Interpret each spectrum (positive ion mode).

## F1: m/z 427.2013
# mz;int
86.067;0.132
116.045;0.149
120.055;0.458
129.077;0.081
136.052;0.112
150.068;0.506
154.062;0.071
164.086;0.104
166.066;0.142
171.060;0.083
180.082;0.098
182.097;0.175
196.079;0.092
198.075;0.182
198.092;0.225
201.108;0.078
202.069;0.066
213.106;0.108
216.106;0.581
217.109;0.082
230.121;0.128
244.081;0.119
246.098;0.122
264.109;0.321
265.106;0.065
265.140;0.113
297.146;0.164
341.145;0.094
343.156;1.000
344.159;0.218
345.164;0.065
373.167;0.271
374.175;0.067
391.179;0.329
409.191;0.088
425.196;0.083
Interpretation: Neutral losses: 2 H2O to 391.179. Fragments with one fitting formula: 120.055 C6H6N3+. Observed at 1.5 min.

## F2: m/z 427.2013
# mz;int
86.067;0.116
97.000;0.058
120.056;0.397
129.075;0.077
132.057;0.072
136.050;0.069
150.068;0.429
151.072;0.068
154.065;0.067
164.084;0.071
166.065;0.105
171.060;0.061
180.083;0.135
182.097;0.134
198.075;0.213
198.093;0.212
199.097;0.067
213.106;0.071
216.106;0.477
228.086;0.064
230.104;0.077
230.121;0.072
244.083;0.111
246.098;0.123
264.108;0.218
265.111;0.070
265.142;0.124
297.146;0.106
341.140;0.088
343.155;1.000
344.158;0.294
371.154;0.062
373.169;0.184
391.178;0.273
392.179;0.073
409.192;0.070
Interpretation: Neutral losses: 2 H2O to 391.178, 3 H2O to 373.169. Observed at 1.6 min.

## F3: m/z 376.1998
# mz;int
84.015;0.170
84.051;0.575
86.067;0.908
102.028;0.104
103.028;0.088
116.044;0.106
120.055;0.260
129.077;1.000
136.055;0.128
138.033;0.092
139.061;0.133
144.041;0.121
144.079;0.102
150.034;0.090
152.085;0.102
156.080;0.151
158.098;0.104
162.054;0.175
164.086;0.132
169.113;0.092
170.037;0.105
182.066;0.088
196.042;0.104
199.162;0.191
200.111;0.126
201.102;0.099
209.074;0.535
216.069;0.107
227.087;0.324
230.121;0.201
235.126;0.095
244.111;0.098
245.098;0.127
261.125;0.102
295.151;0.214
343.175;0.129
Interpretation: Fragments with one fitting formula: 156.080 C11H10N+, 120.055 C6H6N3+. Observed at 1.6 min.

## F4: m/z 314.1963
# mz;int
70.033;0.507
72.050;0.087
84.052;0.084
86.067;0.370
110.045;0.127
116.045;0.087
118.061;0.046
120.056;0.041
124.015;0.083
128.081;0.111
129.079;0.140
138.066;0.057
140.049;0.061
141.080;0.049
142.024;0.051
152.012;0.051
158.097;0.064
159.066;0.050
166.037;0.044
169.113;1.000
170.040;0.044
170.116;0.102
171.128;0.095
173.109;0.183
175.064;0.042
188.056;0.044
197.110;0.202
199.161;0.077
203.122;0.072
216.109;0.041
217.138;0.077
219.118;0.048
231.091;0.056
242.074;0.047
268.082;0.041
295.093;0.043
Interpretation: Fragments with one fitting formula: 138.066 C6H8N3O+, 128.081 C5H10N3O+. Observed at 1.6 min.

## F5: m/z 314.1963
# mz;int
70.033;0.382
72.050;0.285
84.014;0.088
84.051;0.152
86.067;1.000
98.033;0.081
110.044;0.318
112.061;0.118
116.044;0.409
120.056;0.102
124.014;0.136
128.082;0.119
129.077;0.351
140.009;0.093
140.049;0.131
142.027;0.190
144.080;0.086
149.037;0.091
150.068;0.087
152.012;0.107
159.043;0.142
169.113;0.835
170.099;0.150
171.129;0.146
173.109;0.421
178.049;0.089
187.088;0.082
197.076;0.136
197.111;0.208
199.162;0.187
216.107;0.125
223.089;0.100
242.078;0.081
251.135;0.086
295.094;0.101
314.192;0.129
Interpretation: Fragments with one fitting formula: 128.082 C5H10N3O+. Observed at 1.6 min.

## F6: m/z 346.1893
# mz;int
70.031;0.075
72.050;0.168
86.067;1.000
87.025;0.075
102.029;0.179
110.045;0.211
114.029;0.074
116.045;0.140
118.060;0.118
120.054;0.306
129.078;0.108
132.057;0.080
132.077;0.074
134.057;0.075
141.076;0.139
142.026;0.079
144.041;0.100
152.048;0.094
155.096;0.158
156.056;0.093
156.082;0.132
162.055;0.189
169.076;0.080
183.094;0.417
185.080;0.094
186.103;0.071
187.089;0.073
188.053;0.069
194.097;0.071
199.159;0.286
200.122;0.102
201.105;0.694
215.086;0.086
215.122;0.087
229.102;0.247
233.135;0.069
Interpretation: Fragments with one fitting formula: 156.056 C9H6N3+, 141.076 C5H9N4O+. Observed at 1.6 min.

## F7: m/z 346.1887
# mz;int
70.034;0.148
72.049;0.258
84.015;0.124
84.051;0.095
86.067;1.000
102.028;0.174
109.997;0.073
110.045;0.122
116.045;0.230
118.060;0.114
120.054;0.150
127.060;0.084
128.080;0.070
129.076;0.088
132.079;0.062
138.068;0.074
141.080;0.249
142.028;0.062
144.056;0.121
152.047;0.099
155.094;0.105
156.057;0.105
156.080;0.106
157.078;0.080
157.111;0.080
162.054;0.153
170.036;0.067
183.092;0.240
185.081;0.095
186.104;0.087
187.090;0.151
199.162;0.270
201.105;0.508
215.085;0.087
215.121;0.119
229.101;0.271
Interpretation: Fragments with one fitting formula: 156.080 C11H10N+. Observed at 1.7 min.

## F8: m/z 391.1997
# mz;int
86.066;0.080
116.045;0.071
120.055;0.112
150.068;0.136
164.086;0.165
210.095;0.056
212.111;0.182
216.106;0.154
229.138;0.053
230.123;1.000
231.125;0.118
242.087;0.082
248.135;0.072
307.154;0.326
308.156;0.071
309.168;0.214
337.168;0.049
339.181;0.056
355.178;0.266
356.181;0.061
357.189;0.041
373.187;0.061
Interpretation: Neutral losses: 2 H2O to 355.178. Fragments with one fitting formula: 120.055 C6H6N3+. Observed at 1.7 min.

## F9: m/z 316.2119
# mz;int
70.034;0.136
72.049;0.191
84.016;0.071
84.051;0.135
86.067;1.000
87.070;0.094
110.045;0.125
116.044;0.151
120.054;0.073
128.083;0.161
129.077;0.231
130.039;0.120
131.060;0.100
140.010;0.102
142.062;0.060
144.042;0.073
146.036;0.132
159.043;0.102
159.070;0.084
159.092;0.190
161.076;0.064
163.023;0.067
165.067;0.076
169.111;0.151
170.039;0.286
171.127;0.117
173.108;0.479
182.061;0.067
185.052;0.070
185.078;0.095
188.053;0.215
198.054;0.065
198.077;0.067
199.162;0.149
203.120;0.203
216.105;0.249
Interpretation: Fragments with one fitting formula: 159.092 C10H11N2+, 131.060 C8H7N2+, 130.039 C7H4N3+. Observed at 1.7 min.

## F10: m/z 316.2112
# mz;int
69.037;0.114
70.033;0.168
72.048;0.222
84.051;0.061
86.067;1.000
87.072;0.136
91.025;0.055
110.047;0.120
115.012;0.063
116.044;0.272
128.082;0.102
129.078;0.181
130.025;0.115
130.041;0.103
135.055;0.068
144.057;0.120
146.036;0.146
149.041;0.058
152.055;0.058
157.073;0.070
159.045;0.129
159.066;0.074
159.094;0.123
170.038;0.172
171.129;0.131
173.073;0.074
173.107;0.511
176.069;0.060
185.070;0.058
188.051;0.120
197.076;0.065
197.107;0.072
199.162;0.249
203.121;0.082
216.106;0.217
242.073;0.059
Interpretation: Fragments with one fitting formula: 173.107 C11H13N2+, 128.082 C5H10N3O+. Observed at 1.7 min.

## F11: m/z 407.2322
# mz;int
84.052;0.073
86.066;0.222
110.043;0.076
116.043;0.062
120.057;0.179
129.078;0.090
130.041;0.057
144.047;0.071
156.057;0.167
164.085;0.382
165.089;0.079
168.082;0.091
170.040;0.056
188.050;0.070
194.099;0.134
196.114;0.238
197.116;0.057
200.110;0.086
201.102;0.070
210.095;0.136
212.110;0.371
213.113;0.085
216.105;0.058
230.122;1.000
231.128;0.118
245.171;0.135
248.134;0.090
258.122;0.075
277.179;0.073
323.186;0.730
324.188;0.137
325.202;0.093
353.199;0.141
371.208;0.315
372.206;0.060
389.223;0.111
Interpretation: Neutral losses: 3 H2O to 353.199. Fragments with one fitting formula: 168.082 C12H10N+. Observed at 1.7 min.

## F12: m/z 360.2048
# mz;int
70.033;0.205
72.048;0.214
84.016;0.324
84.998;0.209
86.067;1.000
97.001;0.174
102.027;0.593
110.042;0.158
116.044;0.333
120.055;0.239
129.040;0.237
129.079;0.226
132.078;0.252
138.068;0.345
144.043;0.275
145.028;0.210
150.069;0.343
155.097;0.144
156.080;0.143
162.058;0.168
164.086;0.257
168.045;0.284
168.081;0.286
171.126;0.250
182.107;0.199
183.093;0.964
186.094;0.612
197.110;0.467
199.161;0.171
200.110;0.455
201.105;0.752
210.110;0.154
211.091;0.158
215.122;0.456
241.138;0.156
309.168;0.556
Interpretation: Fragments with one fitting formula: 156.080 C11H10N+, 120.055 C6H6N3+. Observed at 1.7 min.

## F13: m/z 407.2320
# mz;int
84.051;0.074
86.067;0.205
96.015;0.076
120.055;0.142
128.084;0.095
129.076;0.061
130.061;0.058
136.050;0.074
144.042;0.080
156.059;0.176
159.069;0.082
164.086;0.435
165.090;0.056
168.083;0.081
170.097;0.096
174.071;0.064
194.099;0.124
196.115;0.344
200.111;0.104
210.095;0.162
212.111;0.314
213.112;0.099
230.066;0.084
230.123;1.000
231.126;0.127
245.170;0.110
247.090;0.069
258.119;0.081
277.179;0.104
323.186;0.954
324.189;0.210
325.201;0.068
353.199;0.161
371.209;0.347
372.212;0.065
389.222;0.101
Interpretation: Neutral losses: H2O to 389.222, 2 H2O to 371.209, 3 H2O to 353.199. Fragments with one fitting formula: 170.097 C12H12N+, 120.055 C6H6N3+. Observed at 1.7 min.

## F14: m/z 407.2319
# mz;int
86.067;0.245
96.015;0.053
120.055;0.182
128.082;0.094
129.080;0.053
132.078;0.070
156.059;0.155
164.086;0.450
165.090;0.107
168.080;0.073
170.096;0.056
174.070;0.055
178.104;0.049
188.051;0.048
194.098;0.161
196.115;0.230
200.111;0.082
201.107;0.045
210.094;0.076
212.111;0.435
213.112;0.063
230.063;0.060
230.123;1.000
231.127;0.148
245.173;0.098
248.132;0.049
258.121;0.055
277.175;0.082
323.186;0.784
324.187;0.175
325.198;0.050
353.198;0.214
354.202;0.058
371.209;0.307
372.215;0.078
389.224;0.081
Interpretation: Neutral losses: 2 H2O to 371.209, 3 H2O to 353.198. Fragments with one fitting formula: 170.096 C12H12N+, 120.055 C6H6N3+. Observed at 1.8 min.

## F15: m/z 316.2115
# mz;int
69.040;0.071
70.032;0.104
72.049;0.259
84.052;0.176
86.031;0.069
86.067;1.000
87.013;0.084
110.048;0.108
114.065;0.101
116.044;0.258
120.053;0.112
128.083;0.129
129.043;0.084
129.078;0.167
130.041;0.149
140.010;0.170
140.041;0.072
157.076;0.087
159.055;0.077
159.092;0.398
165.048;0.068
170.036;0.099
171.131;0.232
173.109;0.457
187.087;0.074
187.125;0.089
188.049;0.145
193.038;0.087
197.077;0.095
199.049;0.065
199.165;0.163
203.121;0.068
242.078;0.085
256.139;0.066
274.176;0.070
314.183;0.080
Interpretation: Fragments with one fitting formula: 159.092 C10H11N2+, 157.076 C10H9N2+, 114.065 C4H8N3O+. Observed at 1.8 min.

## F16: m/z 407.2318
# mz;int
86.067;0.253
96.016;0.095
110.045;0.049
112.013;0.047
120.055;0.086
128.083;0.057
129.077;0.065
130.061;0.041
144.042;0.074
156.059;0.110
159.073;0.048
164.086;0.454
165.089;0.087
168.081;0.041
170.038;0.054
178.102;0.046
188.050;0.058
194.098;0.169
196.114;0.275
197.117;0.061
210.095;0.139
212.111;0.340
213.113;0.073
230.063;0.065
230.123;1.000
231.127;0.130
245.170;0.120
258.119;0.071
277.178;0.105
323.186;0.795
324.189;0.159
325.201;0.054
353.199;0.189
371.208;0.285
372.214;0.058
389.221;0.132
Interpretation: Neutral losses: H2O to 389.221, 3 H2O to 353.199. Fragments with one fitting formula: 120.055 C6H6N3+. Observed at 1.8 min.

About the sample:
Source: Cortinarius bolderensis
MS platform: impact HD
Study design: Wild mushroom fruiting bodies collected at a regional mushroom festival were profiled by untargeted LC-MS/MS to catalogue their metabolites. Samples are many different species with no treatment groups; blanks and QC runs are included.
This injection: material: mushroom fruiting body tissue; setting: wild collected, mushroom festival, rural; extract: methanol
Data set: Mount Pisgah Mushrooms 2019 Samples
Repository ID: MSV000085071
